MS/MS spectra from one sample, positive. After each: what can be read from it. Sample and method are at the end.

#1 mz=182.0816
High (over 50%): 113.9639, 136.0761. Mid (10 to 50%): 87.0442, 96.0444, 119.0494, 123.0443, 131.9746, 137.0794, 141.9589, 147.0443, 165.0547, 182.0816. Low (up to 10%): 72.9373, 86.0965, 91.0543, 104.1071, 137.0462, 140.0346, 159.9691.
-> [M+H]+ of C9H11NO3; best candidate, uncertain: Tyrosine, NC(Cc1ccc(O)cc1)C(=O)O. Retention time: 17 s.
Peaks: m/z 87.0442 C4H7O2+ (C5H5NO lost); m/z 91.0543 C7H7+ (C2H5NO3 lost); m/z 96.0444 C5H6NO+ (C4H6O2 lost); m/z 119.0494 C8H7O+ (CH5NO2 lost); m/z 123.0443 C7H7O2+ (C2H5NO lost); m/z 136.0761 C8H10NO+ (CH2O2 lost); m/z 140.0346 C6H6NO3+ (C3H6 lost); m/z 147.0443 C9H7O2+ (H2O + NH3 lost); m/z 165.0547 C9H9O3+ (NH3 lost); m/z 182.0816 precursor
Possible structures for C9H11NO3 [M+H]+ (probability): Tyrosine, NC(Cc1ccc(O)cc1)C(=O)O 0.67; not listed 0.33

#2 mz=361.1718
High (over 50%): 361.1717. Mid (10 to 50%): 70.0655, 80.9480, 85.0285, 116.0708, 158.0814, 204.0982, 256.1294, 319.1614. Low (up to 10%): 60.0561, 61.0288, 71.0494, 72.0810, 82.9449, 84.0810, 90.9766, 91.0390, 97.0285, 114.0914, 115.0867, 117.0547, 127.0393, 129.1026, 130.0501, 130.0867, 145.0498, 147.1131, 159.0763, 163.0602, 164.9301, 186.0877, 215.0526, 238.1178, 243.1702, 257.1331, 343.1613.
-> C14H25N4O7+; most likely C14H24N4O7 as [M+H]+. No structure assigned. Retention time: 17 s.
Peaks: m/z 61.0288 C2H5O2+; m/z 70.0655 C4H8N+; m/z 71.0494 C4H7O+; m/z 72.0810 C4H10N+; m/z 84.0810 C5H10N+; m/z 85.0285 C4H5O2+; m/z 91.0390 C3H7O3+; m/z 97.0285 C5H5O2+; m/z 114.0914 C6H12NO+; m/z 115.0867 C5H11N2O+; m/z 116.0708 C5H10NO2+; m/z 117.0547 C5H9O3+; m/z 127.0393 C6H7O3+; m/z 129.1026 C6H13N2O+; m/z 130.0501 C5H8NO3+; m/z 130.0867 C6H12NO2+; m/z 145.0498 C6H9O4+; m/z 147.1131 C6H15N2O2+; m/z 158.0814 C7H12NO3+; m/z 159.0763 C6H11N2O3+; m/z 163.0602 C6H11O5+; m/z 186.0877 C7H12N3O3+; m/z 204.0982 C7H14N3O4+; m/z 243.1702 C12H23N2O3+; m/z 256.1294 C11H18N3O4+; m/z 319.1614 C12H23N4O6+ (C2H2O lost); m/z 343.1613 C14H23N4O6+ (H2O lost); m/z 361.1717 precursor
Possible structures for C14H24N4O7 [M+H]+ (probability): CC(=O)NC(CCCN=C1NC(=O)C(CC(O)C(O)CO)N1)C(=O)O (in silico) 0.16; not listed 0.84

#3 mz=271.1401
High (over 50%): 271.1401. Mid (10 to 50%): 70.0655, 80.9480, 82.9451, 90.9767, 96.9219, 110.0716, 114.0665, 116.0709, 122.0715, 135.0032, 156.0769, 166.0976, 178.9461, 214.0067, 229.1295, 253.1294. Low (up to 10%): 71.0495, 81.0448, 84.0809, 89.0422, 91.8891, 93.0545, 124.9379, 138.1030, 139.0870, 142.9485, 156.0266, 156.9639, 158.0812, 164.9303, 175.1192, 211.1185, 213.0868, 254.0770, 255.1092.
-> [M+H]+ of C11H18N4O4; best candidate, uncertain: CC(=O)NC(CCCNc1nc(O)c(C)[nH]1)C(=O)O. Class: Carboxylic acids and derivatives. Retention time: 18 s.
Peaks: m/z 70.0655 C4H8N+; m/z 71.0495 C4H7O+; m/z 81.0448 C4H5N2+; m/z 84.0809 C5H10N+; m/z 93.0545 C3H9O3+; m/z 110.0716 C5H8N3+; m/z 114.0665 C4H8N3O+; m/z 116.0709 C5H10NO2+; m/z 122.0715 C6H8N3+; m/z 138.1030 C7H12N3+; m/z 139.0870 C7H11N2O+; m/z 156.0769 C6H10N3O2+; m/z 158.0812 C7H12NO3+; m/z 166.0976 C8H12N3O+; m/z 175.1192 C6H15N4O2+ (C5H4O2 lost); m/z 211.1185 C9H15N4O2+ (C2H4O2 lost); m/z 213.0868 C9H13N2O4+ (C2H6N2 lost); m/z 229.1295 C9H17N4O3+ (C2H2O lost); m/z 253.1294 C11H17N4O3+ (H2O lost); m/z 255.1092 C10H15N4O4+ (CH4 lost); m/z 271.1401 precursor
Possible structures for C11H18N4O4 [M+H]+ (probability): CC(=O)NC(CCCNc1nc(O)c(C)[nH]1)C(=O)O 0.56; not listed 0.44

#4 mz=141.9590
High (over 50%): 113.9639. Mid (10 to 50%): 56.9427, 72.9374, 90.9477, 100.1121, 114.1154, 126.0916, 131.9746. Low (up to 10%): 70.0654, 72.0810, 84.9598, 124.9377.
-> Likely inorganic or metal-containing ion. Retention time: 19 s.

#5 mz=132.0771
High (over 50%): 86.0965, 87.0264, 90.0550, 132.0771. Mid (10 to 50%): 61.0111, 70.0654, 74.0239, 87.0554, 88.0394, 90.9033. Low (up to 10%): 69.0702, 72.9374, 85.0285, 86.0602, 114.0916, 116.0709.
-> [M+H]+ of C4H9N3O2; best candidate, uncertain: Creatine, CN(CC(=O)O)C(=N)N. Retention time: 18 s.

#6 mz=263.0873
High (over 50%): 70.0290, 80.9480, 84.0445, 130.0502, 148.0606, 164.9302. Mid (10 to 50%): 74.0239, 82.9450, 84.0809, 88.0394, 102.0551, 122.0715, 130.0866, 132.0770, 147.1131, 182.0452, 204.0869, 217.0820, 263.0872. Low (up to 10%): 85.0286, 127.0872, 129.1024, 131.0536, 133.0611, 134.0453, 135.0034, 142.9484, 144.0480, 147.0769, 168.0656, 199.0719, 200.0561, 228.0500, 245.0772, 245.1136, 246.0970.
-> Ion formula C9H15N2O7+; adduct and structure open. Retention time: 17 s.
Peaks: m/z 70.0290 C3H4NO+; m/z 74.0239 C2H4NO2+; m/z 84.0445 C4H6NO+; m/z 84.0809 C5H10N+; m/z 85.0286 C4H5O2+; m/z 88.0394 C3H6NO2+; m/z 102.0551 C4H8NO2+; m/z 127.0872 C6H11N2O+; m/z 129.1024 C6H13N2O+; m/z 130.0502 C5H8NO3+; m/z 130.0866 C6H12NO2+; m/z 133.0611 C4H9N2O3+; m/z 134.0453 C4H8NO4+; m/z 135.0034 C2H3N2O5+; m/z 147.0769 C5H11N2O3+; m/z 147.1131 C6H15N2O2+; m/z 148.0606 C5H10NO4+; m/z 168.0656 C8H10NO3+ (CH5NO4 lost); m/z 182.0452 C8H8NO4+ (CH7NO3 lost); m/z 199.0719 C8H11N2O4+ (CH2O2 + H2O lost); m/z 200.0561 C8H10NO5+ (CH5NO2 lost); m/z 204.0869 C8H14NO5+ (CHNO2 lost); m/z 217.0820 C8H13N2O5+ (CH2O2 lost); m/z 228.0500 C9H10NO6+ (H2O + NH3 lost); m/z 245.0772 C9H13N2O6+ (H2O lost); m/z 263.0872 precursor

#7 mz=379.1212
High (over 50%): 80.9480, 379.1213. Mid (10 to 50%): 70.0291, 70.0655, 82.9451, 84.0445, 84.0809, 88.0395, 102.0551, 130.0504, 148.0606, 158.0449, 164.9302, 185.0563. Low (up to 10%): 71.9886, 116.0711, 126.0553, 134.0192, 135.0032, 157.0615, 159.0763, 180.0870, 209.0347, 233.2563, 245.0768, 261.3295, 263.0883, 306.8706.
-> By mass alone: 159.0763 C6H11N2O3+, 157.0615 C6H9N2O3+, 130.0504 C5H8NO3+, 126.0553 C6H8NO2+, 116.0711 C5H10NO2+, 102.0551 C4H8NO2+, 88.0395 C3H6NO2+, 84.0809 C5H10N+, 84.0445 C4H6NO+, 70.0655 C4H8N+, 70.0291 C3H4NO+. Retention time: 18 s.

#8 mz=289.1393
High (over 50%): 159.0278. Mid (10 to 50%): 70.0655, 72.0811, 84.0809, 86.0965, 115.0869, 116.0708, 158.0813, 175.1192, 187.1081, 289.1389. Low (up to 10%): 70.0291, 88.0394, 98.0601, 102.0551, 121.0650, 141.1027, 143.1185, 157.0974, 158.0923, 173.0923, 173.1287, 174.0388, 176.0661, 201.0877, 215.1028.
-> C12H21N2O6+; most likely C12H20N2O6 as [M+H]+. No structure assigned. A better scan would help confirm this. Retention time: 20 s.
Peaks: m/z 70.0291 C3H4NO+; m/z 70.0655 C4H8N+; m/z 72.0811 C4H10N+; m/z 84.0809 C5H10N+; m/z 86.0965 C5H12N+; m/z 88.0394 C3H6NO2+; m/z 98.0601 C5H8NO+; m/z 102.0551 C4H8NO2+; m/z 115.0869 C5H11N2O+; m/z 116.0708 C5H10NO2+; m/z 121.0650 C8H9O+; m/z 141.1027 C7H13N2O+; m/z 143.1185 C7H15N2O+; m/z 157.0974 C7H13N2O2+; m/z 158.0813 C7H12NO3+; m/z 173.0923 C7H13N2O3+; m/z 173.1287 C8H17N2O2+; m/z 187.1081 C8H15N2O3+; m/z 201.0877 C8H13N2O4+ (C4H8O2 lost); m/z 215.1028 C9H15N2O4+ (C3H6O2 lost); m/z 289.1389 precursor
Possible structures for C12H20N2O6 [M+H]+ (probability): 4-[6-(2,3,4-trihydroxybutyl)pyrazin-2-yl]butane-1,2,3-triol, OCC(O)C(O)Cc1cncc(CC(O)C(O)CO)n1 0.07; 4-[5-(2,3,4-trihydroxybutyl)pyrazin-2-yl]butane-1,2,3-triol, OCC(O)C(O)Cc1cnc(CC(O)C(O)CO)cn1 (in silico) 0.06; 1-[5-(3,4-dihydroxybutyl)pyrazin-2-yl]butane-1,2,3,4-tetrol, OCC(O)CCc1cnc(C(O)C(O)C(O)CO)cn1 0.03; not listed 0.84

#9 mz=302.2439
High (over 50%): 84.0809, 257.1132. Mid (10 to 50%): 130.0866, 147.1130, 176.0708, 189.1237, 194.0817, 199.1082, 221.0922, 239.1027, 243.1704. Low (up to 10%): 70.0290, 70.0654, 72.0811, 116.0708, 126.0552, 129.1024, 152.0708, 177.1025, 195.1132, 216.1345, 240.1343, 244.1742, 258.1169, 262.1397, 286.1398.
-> Best ion formula, uncertain: C15H32N3O3+. Much of the strong signal is not assigned to this ion. Retention time: 19 s.

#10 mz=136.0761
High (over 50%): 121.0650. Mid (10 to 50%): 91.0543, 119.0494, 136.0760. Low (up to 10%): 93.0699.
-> Ion formula C8H10NO+; adduct and structure open. May be an in-source fragment. Retention time: 20 s.

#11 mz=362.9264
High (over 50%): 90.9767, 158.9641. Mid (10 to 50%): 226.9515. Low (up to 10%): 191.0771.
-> Likely inorganic or metal-containing ion. Retention time: 13 s.

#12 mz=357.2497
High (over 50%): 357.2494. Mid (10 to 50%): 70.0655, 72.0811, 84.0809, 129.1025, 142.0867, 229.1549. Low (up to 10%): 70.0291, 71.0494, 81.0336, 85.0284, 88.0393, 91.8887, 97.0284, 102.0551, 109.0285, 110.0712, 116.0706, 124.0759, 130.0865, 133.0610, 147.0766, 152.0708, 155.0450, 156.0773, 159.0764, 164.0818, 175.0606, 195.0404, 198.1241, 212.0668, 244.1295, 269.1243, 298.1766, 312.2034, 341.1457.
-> Best ion formula, uncertain: C17H33N4O4+. A better scan would help confirm this. Retention time: 18 s.
Peaks: m/z 70.0291 C3H4NO+; m/z 70.0655 C4H8N+; m/z 71.0494 C4H7O+; m/z 72.0811 C4H10N+; m/z 81.0336 C5H5O+; m/z 84.0809 C5H10N+; m/z 85.0284 C4H5O2+; m/z 88.0393 C3H6NO2+; m/z 97.0284 C5H5O2+; m/z 102.0551 C4H8NO2+; m/z 109.0285 C6H5O2+; m/z 110.0712 C5H8N3+; m/z 116.0706 C5H10NO2+; m/z 124.0759 C7H10NO+; m/z 129.1025 C6H13N2O+; m/z 130.0865 C6H12NO2+; m/z 133.0610 C4H9N2O3+; m/z 142.0867 C7H12NO2+; m/z 147.0766 C5H11N2O3+; m/z 152.0708 C8H10NO2+; m/z 155.0450 C6H7N2O3+; m/z 156.0773 C6H10N3O2+; m/z 159.0764 C6H11N2O3+; m/z 164.0818 C8H10N3O+; m/z 195.0404 C8H7N2O4+; m/z 198.1241 C9H16N3O2+; m/z 229.1549 C11H21N2O3+; m/z 244.1295 C10H18N3O4+; m/z 298.1766 C14H24N3O4+ (C3H9N lost); m/z 357.2494 precursor
Possible structures for C17H32N4O4 [M+H]+ (probability): Leu-Lys-Pro, CC(C)CC(N)C(=O)NC(CCCCN)C(=O)N1CCCC1C(=O)O 0.03; Pro-Lys-Ile, CCC(C)C(NC(=O)C(CCCCN)NC(=O)C1CCCN1)C(=O)O 0.03; Lys-Pro-Ile, CCC(C)C(NC(=O)C1CCCN1C(=O)C(N)CCCCN)C(=O)O 0.03; Lys-Ile-Pro, CCC(C)C(NC(=O)C(N)CCCCN)C(=O)N1CCCC1C(=O)O 0.03; not listed 0.88

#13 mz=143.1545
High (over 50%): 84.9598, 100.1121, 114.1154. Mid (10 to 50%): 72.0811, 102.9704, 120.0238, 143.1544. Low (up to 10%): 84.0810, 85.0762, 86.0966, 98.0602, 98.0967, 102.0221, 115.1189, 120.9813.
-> C8H19N2+; most likely C8H18N2 as [M+H]+. No structure assigned. Retention time: 13 s.
Peaks: m/z 72.0811 C4H10N+ (C4H9N lost); m/z 84.0810 C5H10N+ (C3H9N lost); m/z 85.0762 C4H9N2+ (C4H10 lost); m/z 86.0966 C5H12N+ (C3H7N lost); m/z 98.0967 C6H12N+ (C2H7N lost); m/z 100.1121 C6H14N+ (C2H5N lost); m/z 143.1544 precursor

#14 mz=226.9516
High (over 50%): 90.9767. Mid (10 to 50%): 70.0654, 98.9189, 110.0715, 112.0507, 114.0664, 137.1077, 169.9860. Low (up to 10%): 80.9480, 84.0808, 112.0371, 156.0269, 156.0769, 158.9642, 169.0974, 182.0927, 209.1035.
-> Probably not a sample metabolite as such: salt cluster ion, C3HO4F3Na3+. A better scan would help confirm this. Retention time: 14 s.

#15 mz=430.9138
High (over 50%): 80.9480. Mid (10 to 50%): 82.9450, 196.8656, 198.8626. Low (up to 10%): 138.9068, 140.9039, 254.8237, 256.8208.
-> Likely inorganic or metal-containing ion. Retention time: 15 s.

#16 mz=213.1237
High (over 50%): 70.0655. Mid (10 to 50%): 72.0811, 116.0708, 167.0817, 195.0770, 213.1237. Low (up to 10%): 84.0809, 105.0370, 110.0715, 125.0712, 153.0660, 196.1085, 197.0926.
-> Tentatively Pro-Pro, O=C(O)C1CCCN1C(=O)C1CCCN1 or a related isomer (C10H16N2O3, [M+H]+). Retention time: 19 s.
Peaks: m/z 70.0655 C4H8N+; m/z 72.0811 C4H10N+; m/z 84.0809 C5H10N+; m/z 116.0708 C5H10NO2+ (C5H7NO lost); m/z 125.0712 C6H9N2O+ (C4H8O2 lost); m/z 153.0660 C7H9N2O2+ (C3H8O lost); m/z 167.0817 C8H11N2O2+ (C2H6O lost); m/z 197.0926 C9H13N2O3+ (CH4 lost); m/z 213.1237 precursor
Possible structures for C10H16N2O3 [M+H]+ (probability): Pro-Pro, O=C(O)C1CCCN1C(=O)C1CCCN1 0.67; not listed 0.33

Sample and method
Source: Mus musculus
Instrument: Q Exactive
Preparation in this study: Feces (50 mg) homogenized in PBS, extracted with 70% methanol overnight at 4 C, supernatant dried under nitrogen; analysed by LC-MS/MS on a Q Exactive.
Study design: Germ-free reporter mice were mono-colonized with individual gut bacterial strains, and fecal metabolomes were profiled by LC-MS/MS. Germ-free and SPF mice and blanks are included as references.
Material: feces
Treatment: mono-colonized with Enterococcus faecalis
Dataset: Mono-Colonized GF Reporter Mice
